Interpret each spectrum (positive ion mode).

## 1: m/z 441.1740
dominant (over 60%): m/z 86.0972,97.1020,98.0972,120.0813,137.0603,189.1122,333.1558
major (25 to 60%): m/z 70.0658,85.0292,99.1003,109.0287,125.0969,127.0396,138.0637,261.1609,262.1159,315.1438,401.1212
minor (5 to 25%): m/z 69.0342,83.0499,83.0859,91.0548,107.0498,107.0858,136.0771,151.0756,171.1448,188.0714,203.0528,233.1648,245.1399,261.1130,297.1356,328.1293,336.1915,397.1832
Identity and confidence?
Small ions: 127.0396 C6H7O3+, 125.0969 C8H13O+, 120.0813 C8H10N+, 109.0287 C6H5O2+, 107.0858 C8H11+, 107.0498 C7H7O+, 98.0972 C6H12N+, 97.1020 C7H13+, 91.0548 C7H7+, 86.0972 C5H12N+, 85.0292 C4H5O2+, 83.0859 C6H11+, 83.0499 C5H7O+, 70.0658 C4H8N+, 69.0342 C4H5O+. Commonly read as 120.0813 (phenylalanine immonium), 86.0972 (leucine or isoleucine immonium), 70.0658 (proline immonium), though other structures fit. No formula scored well. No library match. It comes off at 9.4 min.

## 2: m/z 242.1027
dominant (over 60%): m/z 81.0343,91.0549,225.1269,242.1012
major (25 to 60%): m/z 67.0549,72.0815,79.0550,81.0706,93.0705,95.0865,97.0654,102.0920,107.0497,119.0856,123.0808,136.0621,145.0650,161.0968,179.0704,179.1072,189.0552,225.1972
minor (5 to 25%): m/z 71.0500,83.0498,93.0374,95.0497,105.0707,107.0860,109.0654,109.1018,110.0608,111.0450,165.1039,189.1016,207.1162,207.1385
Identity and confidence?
Neutral losses: C5H8O4 to 110.0608. Small ions: 136.0621 C5H6N5+, 123.0808 C8H11O+, 111.0450 C6H7O2+, 110.0608 C6H8NO+, 109.1018 C8H13+, 109.0654 C7H9O+, 107.0860 C8H11+, 107.0497 C7H7O+, 105.0707 C8H9+, 102.0920 C5H12NO+, 97.0654 C6H9O+, 95.0497 C6H7O+, 93.0705 C7H9+, 91.0549 C7H7+, 83.0498 C5H7O+, 81.0706 C6H9+, 81.0343 C5H5O+, 79.0550 C6H7+, 72.0815 C4H10N+, 71.0500 C4H7O+, 67.0549 C5H7+. Commonly read as 136.0621 (protonated adenine), 91.0549 (benzyl or tropylium), though other structures fit. No formula scored well. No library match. It comes off at 9.4 min.

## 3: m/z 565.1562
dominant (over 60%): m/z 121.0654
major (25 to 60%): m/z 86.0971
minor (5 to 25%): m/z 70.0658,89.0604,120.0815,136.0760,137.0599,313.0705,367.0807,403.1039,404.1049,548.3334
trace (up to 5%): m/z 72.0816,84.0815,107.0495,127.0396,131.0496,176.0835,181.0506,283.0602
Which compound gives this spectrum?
Neutral losses: C6H10O5 to 403.1039. Small ions: 136.0760 C8H10NO+, 121.0654 C8H9O+, 120.0815 C8H10N+, 89.0604 C4H9O2+, 86.0971 C5H12N+, 70.0658 C4H8N+. Commonly read as 86.0971 (leucine or isoleucine immonium), though other structures fit. No formula scored well. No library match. It comes off at 9.4 min.

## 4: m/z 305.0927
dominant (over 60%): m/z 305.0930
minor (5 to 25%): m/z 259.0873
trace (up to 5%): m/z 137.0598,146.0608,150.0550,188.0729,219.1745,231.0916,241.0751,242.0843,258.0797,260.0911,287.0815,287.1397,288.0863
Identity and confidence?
C18H13N2O3+; most likely C18H12N2O3 as [M+H]+. No structure assigned. It comes off at 9.4 min.
Peak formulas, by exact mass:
305.0930 C18H13N2O3+ precursor
259.0873 C17H11N2O+
258.0797 C17H10N2O+•
Candidates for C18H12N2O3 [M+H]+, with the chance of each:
0.17 O=C(O)c1cc2c([nH]c3ccccc32)c(-c2ccc(O)cc2)n1
0.04 2-(1-oxo-9H-pyrido[3,4-b]indol-2-yl)benzoic acid, O=C(O)c1ccccc1-n1ccc2c([nH]c3ccccc32)c1=O
0.79 not listed

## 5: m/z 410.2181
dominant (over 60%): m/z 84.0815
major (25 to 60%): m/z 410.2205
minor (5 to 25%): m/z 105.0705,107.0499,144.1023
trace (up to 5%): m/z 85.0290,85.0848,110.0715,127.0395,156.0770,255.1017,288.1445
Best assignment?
Best ion formula, uncertain: C21H32NO7+. It comes off at 9.4 min.
Peak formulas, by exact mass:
410.2205 C21H32NO7+ precursor
144.1023 C7H14NO2+
107.0499 C7H7O+
105.0705 C8H9+
85.0290 C4H5O2+
84.0815 C5H10N+

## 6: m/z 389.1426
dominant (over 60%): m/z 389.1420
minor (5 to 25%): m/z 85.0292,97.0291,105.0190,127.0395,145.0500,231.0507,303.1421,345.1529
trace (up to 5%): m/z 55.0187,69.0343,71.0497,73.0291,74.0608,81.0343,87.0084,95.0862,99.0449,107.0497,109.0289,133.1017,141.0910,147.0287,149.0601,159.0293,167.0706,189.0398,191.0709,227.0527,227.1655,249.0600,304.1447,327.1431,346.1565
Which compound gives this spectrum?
Best ion formula, uncertain: C15H26NaO10+. It comes off at 9.4 min.
Peak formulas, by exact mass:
389.1420 C15H26NaO10+ precursor
345.1529 C14H26NaO8+
327.1431 C14H24NaO7+
303.1421 C12H24NaO7+
249.0600 C7H14NaO8+
231.0507 C9H11O7+
159.0293 C6H7O5+
147.0287 C5H7O5+
145.0500 C6H9O4+
141.0910 C8H13O2+
127.0395 C6H7O3+
109.0289 C6H5O2+
107.0497 C7H7O+
105.0190 C3H5O4+
99.0449 C5H7O2+
97.0291 C5H5O2+
95.0862 C7H11+
87.0084 C3H3O3+
85.0292 C4H5O2+
81.0343 C5H5O+
73.0291 C3H5O2+
71.0497 C4H7O+
69.0343 C4H5O+

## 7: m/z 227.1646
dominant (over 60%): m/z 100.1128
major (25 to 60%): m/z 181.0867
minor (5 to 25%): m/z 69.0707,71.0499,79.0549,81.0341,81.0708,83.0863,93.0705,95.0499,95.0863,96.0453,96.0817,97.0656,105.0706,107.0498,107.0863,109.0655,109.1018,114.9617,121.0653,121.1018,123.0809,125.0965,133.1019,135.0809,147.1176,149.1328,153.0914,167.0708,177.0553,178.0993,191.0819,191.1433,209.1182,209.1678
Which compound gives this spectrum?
The ion is C13H23O3+. This ion alone may not settle the call. It comes off at 9.5 min.

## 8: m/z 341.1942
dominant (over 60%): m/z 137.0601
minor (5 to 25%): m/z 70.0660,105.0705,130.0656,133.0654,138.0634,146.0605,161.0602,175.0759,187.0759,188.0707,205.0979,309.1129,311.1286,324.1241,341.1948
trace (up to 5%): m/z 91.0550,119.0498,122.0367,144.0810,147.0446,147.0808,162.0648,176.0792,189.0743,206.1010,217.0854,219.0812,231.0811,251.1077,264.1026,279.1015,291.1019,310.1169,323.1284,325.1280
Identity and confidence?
Small ions: 146.0605 C9H8NO+, 130.0656 C9H8N+, 105.0705 C8H9+, 70.0660 C4H8N+. Commonly read as 130.0656 (indole methylene), though other structures fit. No formula scored well. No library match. It comes off at 9.5 min.

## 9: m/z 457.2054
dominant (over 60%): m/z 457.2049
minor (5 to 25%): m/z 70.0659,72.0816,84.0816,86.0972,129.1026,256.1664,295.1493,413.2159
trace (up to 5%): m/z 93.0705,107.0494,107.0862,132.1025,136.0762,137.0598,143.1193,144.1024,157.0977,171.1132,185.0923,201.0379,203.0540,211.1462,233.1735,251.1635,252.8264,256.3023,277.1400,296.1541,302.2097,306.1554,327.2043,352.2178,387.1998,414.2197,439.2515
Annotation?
Neutral losses: CO2 to 413.2159. Small ions: 171.1132 C8H15N2O2+, 157.0977 C7H13N2O2+, 144.1024 C7H14NO2+, 136.0762 C8H10NO+, 132.1025 C6H14NO2+, 129.1026 C6H13N2O+, 107.0862 C8H11+, 107.0494 C7H7O+, 93.0705 C7H9+, 86.0972 C5H12N+, 84.0816 C5H10N+, 72.0816 C4H10N+, 70.0659 C4H8N+. Commonly read as 86.0972 (leucine or isoleucine immonium), 84.0816 (lysine or pipecolate immonium), 70.0659 (proline immonium), though other structures fit. Candidate ion formulas, none certain: C18H29N6O8+, score 0.10. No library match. It comes off at 9.5 min.

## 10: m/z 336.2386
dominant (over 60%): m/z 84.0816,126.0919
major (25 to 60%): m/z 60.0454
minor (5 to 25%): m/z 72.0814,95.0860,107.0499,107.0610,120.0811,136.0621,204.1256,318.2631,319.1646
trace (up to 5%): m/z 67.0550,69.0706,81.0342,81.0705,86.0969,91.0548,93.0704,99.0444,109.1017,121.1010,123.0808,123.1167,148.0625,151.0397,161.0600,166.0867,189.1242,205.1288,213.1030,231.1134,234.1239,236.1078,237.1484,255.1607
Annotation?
Best ion formula, uncertain: C16H34NO6+. It comes off at 9.5 min.
Peak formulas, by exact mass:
136.0621 C4H10NO4+
126.0919 C7H12NO+
120.0811 C8H10N+
107.0499 C7H7O+
95.0860 C7H11+
84.0816 C5H10N+
72.0814 C4H10N+
60.0454 C2H6NO+

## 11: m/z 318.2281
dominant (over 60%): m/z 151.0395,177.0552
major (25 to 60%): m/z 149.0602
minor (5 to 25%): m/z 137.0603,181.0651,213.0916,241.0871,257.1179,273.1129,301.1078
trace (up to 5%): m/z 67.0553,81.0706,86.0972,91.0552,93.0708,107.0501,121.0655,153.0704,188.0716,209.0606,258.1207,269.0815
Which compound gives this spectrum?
Best ion formula, uncertain: C16H32NO5+. This scan alone may not settle the call. Much of the strong signal is not assigned to this ion. It comes off at 9.5 min.

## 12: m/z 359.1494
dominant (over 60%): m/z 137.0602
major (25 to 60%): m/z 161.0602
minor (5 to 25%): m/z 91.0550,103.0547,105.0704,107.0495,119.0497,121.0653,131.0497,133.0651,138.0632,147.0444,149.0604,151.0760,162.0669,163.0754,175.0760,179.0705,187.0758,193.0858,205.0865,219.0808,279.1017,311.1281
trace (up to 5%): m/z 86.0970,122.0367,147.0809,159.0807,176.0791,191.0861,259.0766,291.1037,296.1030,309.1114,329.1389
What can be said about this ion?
[M+H-H2O]+ of C20H24O7; best candidate, uncertain: COc1cc(C(O)C(CO)Oc2ccc(C=CCO)cc2OC)ccc1O. It comes off at 9.5 min.
Peak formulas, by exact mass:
205.0865 C12H13O3+
187.0758 C12H11O2+
179.0705 C10H11O3+
175.0760 C11H11O2+
163.0754 C10H11O2+
161.0602 C10H9O2+
151.0760 C9H11O2+
149.0604 C9H9O2+
147.0444 C9H7O2+
137.0602 C8H9O2+
133.0651 C9H9O+
131.0497 C9H7O+
121.0653 C8H9O+
119.0497 C8H7O+
107.0495 C7H7O+
105.0704 C8H9+
103.0547 C8H7+
91.0550 C7H7+
Candidates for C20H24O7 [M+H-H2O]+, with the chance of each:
0.58 COc1cc(C(O)C(CO)Oc2ccc(C=CCO)cc2OC)ccc1O
0.42 not listed

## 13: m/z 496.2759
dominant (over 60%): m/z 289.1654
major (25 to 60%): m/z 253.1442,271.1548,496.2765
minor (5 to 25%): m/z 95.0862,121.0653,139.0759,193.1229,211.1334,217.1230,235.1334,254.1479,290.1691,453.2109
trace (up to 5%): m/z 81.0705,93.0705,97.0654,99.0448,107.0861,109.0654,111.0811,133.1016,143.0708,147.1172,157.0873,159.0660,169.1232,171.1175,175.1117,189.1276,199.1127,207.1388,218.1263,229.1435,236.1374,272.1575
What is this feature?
C22H42NO11+; most likely C22H38O11 as [M+NH4]+. No structure assigned. It comes off at 9.5 min.
Peak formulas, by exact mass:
496.2765 C22H42NO11+ precursor
289.1654 C14H25O6+
271.1548 C14H23O5+
253.1442 C14H21O4+
235.1334 C14H19O3+
217.1230 C14H17O2+
211.1334 C12H19O3+
207.1388 C13H19O2+
199.1127 C14H15O+
193.1229 C12H17O2+
189.1276 C13H17O+
175.1117 C12H15O+
147.1172 C11H15+
139.0759 C8H11O2+
121.0653 C8H9O+
95.0862 C7H11+
93.0705 C7H9+

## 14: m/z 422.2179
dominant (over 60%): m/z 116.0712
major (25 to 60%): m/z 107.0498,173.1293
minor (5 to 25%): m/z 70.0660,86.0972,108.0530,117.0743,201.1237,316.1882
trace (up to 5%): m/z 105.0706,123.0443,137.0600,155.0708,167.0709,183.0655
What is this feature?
Best ion formula, uncertain: C22H32NO7+. This scan alone may not settle the call. It comes off at 9.5 min.
Peak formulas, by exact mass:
107.0498 C7H7O+

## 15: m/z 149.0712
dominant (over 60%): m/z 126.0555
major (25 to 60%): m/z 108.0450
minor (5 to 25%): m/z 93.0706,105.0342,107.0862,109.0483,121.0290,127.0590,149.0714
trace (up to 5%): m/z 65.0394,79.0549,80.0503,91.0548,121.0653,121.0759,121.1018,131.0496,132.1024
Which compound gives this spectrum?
Best ion formula, uncertain: C8H9N2O+. Much of the strong signal is not assigned to this ion. It comes off at 9.5 min.

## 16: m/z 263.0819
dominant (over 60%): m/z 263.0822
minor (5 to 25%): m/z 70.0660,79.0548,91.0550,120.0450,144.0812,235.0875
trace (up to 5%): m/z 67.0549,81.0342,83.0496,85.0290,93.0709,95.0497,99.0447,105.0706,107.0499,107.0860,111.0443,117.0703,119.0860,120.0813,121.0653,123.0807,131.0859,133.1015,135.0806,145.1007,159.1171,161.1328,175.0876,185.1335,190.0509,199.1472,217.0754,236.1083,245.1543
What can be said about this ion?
Best ion formula, uncertain: C16H11N2O2+. It comes off at 9.5 min.

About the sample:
Organism: Cyrtopodium glutiniferum
Acquired on: Q Exactive Plus
Preparation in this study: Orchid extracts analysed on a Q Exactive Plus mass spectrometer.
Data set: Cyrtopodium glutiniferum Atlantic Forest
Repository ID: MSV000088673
